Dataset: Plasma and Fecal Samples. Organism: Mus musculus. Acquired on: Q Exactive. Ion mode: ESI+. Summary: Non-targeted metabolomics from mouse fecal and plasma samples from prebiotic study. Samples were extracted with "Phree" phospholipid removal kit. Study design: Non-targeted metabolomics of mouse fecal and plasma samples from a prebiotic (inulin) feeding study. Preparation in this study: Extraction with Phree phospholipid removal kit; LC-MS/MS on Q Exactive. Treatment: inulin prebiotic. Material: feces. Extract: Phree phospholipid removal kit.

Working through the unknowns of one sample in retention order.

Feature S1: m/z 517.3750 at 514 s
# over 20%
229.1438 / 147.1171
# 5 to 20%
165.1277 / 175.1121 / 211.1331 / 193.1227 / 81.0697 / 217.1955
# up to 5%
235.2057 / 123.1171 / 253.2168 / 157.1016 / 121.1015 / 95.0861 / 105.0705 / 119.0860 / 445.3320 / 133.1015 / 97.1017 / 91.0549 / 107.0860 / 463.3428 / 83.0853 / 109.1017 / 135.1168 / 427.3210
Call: Likely formula C28H52O8 ([M+H]+, ion C28H53O8+). Confidence 0.81.
Annotated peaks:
- 81.0697 = C6H9+
- 95.0861 = C7H11+
- 105.0705 = C8H9+
- 121.1015 = C9H13+
- 123.1171 = C9H15+
- 147.1171 = C11H15+
- 157.1016 = C12H13+
- 165.1277 = C11H17O+
- 175.1121 = C12H15O+
- 193.1227 = C12H17O2+
- 211.1331 = C12H19O3+
- 217.1955 = C16H25+
- 229.1438 = C12H21O4+
- 235.2057 = C16H27O+
- 253.2168 = C16H29O2+

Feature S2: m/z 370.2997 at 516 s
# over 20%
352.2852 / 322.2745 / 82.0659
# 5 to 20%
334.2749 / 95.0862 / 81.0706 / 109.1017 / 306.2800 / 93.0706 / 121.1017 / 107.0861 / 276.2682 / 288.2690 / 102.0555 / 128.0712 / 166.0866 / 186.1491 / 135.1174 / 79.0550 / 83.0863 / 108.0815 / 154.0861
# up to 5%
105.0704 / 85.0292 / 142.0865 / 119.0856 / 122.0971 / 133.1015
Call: By mass alone: 135.1174 C10H15+, 128.0712 C6H10NO2+, 121.1017 C9H13+, 109.1017 C8H13+, 108.0815 C7H10N+, 107.0861 C8H11+, 102.0555 C4H8NO2+, 95.0862 C7H11+, 93.0706 C7H9+, 83.0863 C6H11+, 82.0659 C5H8N+, 81.0706 C6H9+, 79.0550 C6H7+. No formula scored well. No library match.

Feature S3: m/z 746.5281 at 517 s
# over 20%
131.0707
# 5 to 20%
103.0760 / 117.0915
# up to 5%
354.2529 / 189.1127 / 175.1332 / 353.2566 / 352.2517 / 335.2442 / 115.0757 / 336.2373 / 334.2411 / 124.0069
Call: Likely formula C36H72O14 ([M+NH4]+, ion C36H76NO14+). Confidence 0.74.
Possible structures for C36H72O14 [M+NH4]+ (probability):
- CC(O)COC(C)COC(C)COC(C)COC(C)COC(C)COC(C)COC(C)COC(C)COC(C)COC(C)COC(C)C(=O)O (in silico), p=0.10
- CC(O)COC(C)COC(C)COC(C)COC(C)COC(C)COC(C)COC(C)COC(C)COC(C)COC(C)COCCC(=O)O, p=0.05
- none of these, p=0.85
Annotated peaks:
- 103.0760 = C5H11O2+
- 117.0915 = C6H13O2+
- 131.0707 = C6H11O3+
- 175.1332 = C9H19O3+
- 189.1127 = C9H17O4+

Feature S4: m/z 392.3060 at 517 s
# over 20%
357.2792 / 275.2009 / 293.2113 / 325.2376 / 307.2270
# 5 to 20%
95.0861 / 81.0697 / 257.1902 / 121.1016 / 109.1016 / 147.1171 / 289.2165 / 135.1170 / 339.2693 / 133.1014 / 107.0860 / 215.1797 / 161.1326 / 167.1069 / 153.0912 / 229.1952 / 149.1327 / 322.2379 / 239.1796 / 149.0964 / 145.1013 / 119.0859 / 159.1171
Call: By mass alone: 161.1326 C12H17+, 159.1171 C12H15+, 149.1327 C11H17+, 147.1171 C11H15+, 145.1013 C11H13+, 135.1170 C10H15+, 133.1014 C10H13+, 121.1016 C9H13+, 119.0859 C9H11+, 109.1016 C8H13+, 107.0860 C8H11+, 95.0861 C7H11+, 81.0697 C6H9+. No formula scored well. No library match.

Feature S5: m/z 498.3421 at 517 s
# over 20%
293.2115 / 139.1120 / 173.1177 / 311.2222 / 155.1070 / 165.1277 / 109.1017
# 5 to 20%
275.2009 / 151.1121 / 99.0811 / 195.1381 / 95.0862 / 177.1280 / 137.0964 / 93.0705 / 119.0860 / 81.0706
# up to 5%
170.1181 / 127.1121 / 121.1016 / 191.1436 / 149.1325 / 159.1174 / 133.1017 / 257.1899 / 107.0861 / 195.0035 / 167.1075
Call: Tentative composition C27H48NO7+. Confidence 0.89.
Annotated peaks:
- 81.0706 = C6H9+
- 93.0705 = C7H9+
- 95.0862 = C7H11+
- 99.0811 = C6H11O+
- 109.1017 = C8H13+
- 119.0860 = C9H11+
- 121.1016 = C9H13+
- 127.1121 = C8H15O+
- 137.0964 = C9H13O+
- 139.1120 = C9H15O+
- 151.1121 = C10H15O+
- 155.1070 = C9H15O2+
- 165.1277 = C11H17O+
- 170.1181 = C9H16NO2+
- 173.1177 = C9H17O3+
- 177.1280 = C12H17O+
- 191.1436 = C13H19O+
- 195.1381 = C12H19O2+
- 275.2009 = C18H27O2+
- 293.2115 = C18H29O3+
- 311.2222 = C18H31O4+ (C9H17NO3 lost)

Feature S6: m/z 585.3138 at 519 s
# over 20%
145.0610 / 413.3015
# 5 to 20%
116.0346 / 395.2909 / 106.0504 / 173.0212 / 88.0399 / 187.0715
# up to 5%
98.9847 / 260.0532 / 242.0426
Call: Likely formula C25H49N2O11P ([M+H]+, ion C25H50N2O11P+). Likely class: Carboxylic acids and derivatives. Confidence 0.74.
Possible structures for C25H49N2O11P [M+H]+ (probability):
- CC(C)CCCCCCCCCCCC(O)CC(=O)NCC(=O)NC(COP(=O)(O)OCC(O)CO)C(=O)O (in silico), p=0.15
- none of these, p=0.85
Annotated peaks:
- 88.0399 = C3H6NO2+
- 98.9847 = H4O4P+
- 106.0504 = C3H8NO3+
- 116.0346 = C4H6NO3+
- 145.0610 = C5H9N2O3+
- 173.0212 = C3H10O6P+
- 187.0715 = C7H11N2O4+
- 260.0532 = C6H15NO8P+
- 395.2909 = C22H39N2O4+ (C3H11O7P lost)
- 413.3015 = C22H41N2O5+ (C3H9O6P lost)

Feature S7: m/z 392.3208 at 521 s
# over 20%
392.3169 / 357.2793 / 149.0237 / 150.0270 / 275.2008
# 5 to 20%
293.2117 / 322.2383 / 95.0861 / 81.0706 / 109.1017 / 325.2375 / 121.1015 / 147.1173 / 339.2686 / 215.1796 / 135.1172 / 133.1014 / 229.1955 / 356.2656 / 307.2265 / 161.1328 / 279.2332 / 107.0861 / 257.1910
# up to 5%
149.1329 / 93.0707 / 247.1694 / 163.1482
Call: By mass alone: 163.1482 C12H19+, 161.1328 C12H17+, 149.1329 C11H17+, 147.1173 C11H15+, 135.1172 C10H15+, 133.1014 C10H13+, 121.1015 C9H13+, 109.1017 C8H13+, 107.0861 C8H11+, 95.0861 C7H11+, 93.0707 C7H9+, 81.0706 C6H9+. No formula scored well. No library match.

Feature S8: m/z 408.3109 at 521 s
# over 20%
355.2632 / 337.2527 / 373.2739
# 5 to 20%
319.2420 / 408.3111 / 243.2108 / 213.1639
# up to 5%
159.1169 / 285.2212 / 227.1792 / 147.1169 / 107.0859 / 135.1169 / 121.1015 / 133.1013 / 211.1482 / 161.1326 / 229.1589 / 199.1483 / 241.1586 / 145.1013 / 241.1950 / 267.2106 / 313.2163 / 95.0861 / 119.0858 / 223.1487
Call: Tentatively 7alpha-hydroxy-3-oxo-5beta-cholan-24-oate, CC(CCC(=O)O)C1CCC2C3C(O)CC4CC(=O)CCC4(C)C3CCC12C or a related isomer (C24H38O4, [M+NH4]+). Likely class: Steroids and steroid derivatives. Confidence 0.67.
Possible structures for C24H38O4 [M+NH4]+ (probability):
- Apocholic acid, CC(CCC(=O)O)C1CCC2=C3CCC4CC(O)CCC4(C)C3CC(O)C21C, p=0.30
- 7alpha-hydroxy-3-oxo-5beta-cholan-24-oate, CC(CCC(=O)O)C1CCC2C3C(O)CC4CC(=O)CCC4(C)C3CCC12C, p=0.12
- none of these, p=0.58
Annotated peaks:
- 159.1169 = C12H15+
- 213.1639 = C16H21+ (C8H21NO4 lost)
- 243.2108 = C18H27+ (C6H15NO4 lost)
- 319.2420 = C24H31+ (H11NO4 lost)
- 337.2527 = C24H33O+ (H9NO3 lost)
- 355.2632 = C24H35O2+ (2 H2O + NH3 lost)
- 373.2739 = C24H37O3+ (H2O + NH3 lost)
- 408.3111 = C24H42NO4+ (precursor)

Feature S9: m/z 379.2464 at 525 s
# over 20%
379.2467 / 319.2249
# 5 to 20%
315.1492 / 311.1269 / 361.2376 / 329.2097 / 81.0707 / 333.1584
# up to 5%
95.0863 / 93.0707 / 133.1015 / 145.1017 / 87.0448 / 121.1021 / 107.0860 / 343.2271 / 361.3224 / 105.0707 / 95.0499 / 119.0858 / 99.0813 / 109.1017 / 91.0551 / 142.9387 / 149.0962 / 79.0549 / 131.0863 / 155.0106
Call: Tentative composition C20H36NaO5+. This ion alone may not settle the call. Confidence 0.80.
Annotated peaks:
- 79.0549 = C6H7+
- 81.0707 = C6H9+
- 87.0448 = C4H7O2+
- 91.0551 = C7H7+
- 93.0707 = C7H9+
- 95.0499 = C6H7O+
- 95.0863 = C7H11+
- 99.0813 = C6H11O+
- 105.0707 = C8H9+
- 107.0860 = C8H11+
- 109.1017 = C8H13+
- 119.0858 = C9H11+
- 121.1021 = C9H13+
- 131.0863 = C10H11+
- 133.1015 = C10H13+
- 145.1017 = C11H13+
- 149.0962 = C10H13O+
- 319.2249 = C18H32NaO3+ (C2H4O2 lost)
- 361.2376 = C20H34NaO4+ (H2O lost)
- 379.2467 = C20H36NaO5+ (precursor)

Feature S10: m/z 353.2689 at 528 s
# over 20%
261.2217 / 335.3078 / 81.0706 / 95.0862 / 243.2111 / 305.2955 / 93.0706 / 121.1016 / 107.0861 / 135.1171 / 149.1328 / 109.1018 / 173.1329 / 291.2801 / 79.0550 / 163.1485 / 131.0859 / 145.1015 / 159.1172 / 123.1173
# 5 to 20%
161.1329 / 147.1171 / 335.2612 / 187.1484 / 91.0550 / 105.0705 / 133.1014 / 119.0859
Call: A weak lead: MG 18:3, C21H36O4, [M+H]+. Confidence 0.56.
Annotated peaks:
- 79.0550 = C6H7+
- 81.0706 = C6H9+
- 91.0550 = C7H7+
- 93.0706 = C7H9+
- 95.0862 = C7H11+
- 105.0705 = C8H9+
- 107.0861 = C8H11+
- 109.1018 = C8H13+
- 119.0859 = C9H11+
- 121.1016 = C9H13+
- 123.1173 = C9H15+
- 131.0859 = C10H11+
- 133.1014 = C10H13+
- 135.1171 = C10H15+
- 145.1015 = C11H13+
- 147.1171 = C11H15+
- 149.1328 = C11H17+
- 159.1172 = C12H15+ (C9H22O4 lost)
- 161.1329 = C12H17+ (C9H20O4 lost)
- 163.1485 = C12H19+ (C9H18O4 lost)
- 173.1329 = C13H17+ (C8H20O4 lost)
- 187.1484 = C14H19+ (C7H18O4 lost)
- 243.2111 = C18H27+ (C3H10O4 lost)
- 261.2217 = C18H29O+ (C3H8O3 lost)

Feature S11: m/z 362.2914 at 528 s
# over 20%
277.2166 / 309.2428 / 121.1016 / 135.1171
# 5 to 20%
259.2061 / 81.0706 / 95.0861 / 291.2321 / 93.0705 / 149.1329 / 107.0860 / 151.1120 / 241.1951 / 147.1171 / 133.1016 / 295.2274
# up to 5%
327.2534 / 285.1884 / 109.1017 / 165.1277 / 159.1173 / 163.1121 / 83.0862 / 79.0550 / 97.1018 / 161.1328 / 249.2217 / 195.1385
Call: A weak lead: FA 18:1;O3 methyl ester, C19H36O5, [M+NH4]+. Confidence 0.68.
Annotated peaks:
- 81.0706 = C6H9+
- 93.0705 = C7H9+
- 95.0861 = C7H11+
- 107.0860 = C8H11+
- 109.1017 = C8H13+
- 121.1016 = C9H13+
- 133.1016 = C10H13+
- 135.1171 = C10H15+
- 147.1171 = C11H15+
- 149.1329 = C11H17+
- 151.1120 = C10H15O+
- 159.1173 = C12H15+
- 163.1121 = C11H15O+ (C8H25NO4 lost)
- 165.1277 = C11H17O+ (C8H23NO4 lost)
- 259.2061 = C18H27O+ (CH13NO4 lost)
- 277.2166 = C18H29O2+ (CH11NO3 lost)
- 291.2321 = C19H31O2+ (H9NO3 lost)
- 295.2274 = C18H31O3+ (CH9NO2 lost)
- 309.2428 = C19H33O3+ (2 H2O + NH3 lost)
- 327.2534 = C19H35O4+ (H2O + NH3 lost)

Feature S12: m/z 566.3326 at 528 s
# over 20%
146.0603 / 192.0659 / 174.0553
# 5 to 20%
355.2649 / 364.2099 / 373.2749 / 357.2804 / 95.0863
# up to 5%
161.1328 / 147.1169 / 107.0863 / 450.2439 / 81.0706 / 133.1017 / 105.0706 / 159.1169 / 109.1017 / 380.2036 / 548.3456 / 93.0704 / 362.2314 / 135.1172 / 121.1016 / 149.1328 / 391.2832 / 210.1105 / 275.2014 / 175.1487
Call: Ranked ion formulas (unconfirmed): C30H48NO9+ 0.77. Under C30H48NO9+: assigned ions: 373.2749 C24H37O3+, 357.2804 C24H37O2+, 355.2649 C24H35O2+, 192.0659 C10H10NO3+, 174.0553 C10H8NO2+, 161.1328 C12H17+, 147.1169 C11H15+, 133.1017 C10H13+, 107.0863 C8H11+, 105.0706 C8H9+, 95.0863 C7H11+, 81.0706 C6H9+. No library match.

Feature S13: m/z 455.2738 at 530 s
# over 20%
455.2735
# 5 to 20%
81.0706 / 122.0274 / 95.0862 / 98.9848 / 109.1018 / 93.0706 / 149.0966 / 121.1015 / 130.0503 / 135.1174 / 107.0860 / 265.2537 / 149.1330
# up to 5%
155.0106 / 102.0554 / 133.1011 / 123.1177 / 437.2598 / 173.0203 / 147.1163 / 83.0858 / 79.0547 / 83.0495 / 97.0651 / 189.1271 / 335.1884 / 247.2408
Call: By mass alone: 149.1330 C11H17+, 149.0966 C10H13O+, 135.1174 C10H15+, 133.1011 C10H13+, 130.0503 C5H8NO3+, 123.1177 C9H15+, 121.1015 C9H13+, 109.1018 C8H13+, 107.0860 C8H11+, 102.0554 C4H8NO2+, 97.0651 C6H9O+, 95.0862 C7H11+, 93.0706 C7H9+, 83.0858 C6H11+, 83.0495 C5H7O+, 81.0706 C6H9+, 79.0547 C6H7+. No formula scored well. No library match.

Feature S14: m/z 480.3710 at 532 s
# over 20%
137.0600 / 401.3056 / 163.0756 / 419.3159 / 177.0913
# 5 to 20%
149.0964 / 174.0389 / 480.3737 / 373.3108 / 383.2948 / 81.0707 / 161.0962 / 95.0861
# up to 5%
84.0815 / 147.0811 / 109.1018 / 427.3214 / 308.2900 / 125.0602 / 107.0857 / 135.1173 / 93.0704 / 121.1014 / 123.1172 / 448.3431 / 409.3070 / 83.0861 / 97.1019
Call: By mass alone: 95.0861 C7H11+, 81.0707 C6H9+. Ranked ion formulas (unconfirmed): C28H50NO5+ 0.44. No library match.

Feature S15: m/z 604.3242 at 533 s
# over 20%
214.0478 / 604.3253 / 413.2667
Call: Likely formula C34H47NO7 ([M+Na]+, ion C34H47NNaO7+). A better scan would help confirm this. Confidence 0.76.
Possible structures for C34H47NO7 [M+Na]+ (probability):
- CC(CCC(=O)O)C1CCC2C3C(O)CC4CC(OC(=O)CC5C(=O)Nc6ccccc65)CCC4(C)C3CC(O)C12C (in silico), p=0.14
- none of these, p=0.86
Annotated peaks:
- 214.0478 = C10H9NNaO3+
- 413.2667 = C24H38NaO4+ (C10H9NO3 lost)
- 604.3253 = C34H47NNaO7+ (precursor)
